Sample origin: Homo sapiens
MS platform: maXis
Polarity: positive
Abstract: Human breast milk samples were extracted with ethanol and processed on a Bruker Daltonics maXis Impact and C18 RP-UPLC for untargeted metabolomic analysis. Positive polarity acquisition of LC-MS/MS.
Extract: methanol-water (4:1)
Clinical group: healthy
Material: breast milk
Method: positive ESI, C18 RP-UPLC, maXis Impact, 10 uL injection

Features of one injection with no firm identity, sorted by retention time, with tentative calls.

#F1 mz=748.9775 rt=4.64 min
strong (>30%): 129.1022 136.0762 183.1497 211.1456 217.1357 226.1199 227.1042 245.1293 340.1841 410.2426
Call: By mass alone: 136.0762 C8H10NO+. Possible markers: 136.0762 (tyrosine immonium).

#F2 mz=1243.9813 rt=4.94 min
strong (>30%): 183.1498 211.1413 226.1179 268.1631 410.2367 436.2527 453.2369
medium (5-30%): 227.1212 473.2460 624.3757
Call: Unknown.

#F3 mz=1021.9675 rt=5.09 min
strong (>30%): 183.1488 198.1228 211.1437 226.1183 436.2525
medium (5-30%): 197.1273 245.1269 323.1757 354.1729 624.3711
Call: Unknown.
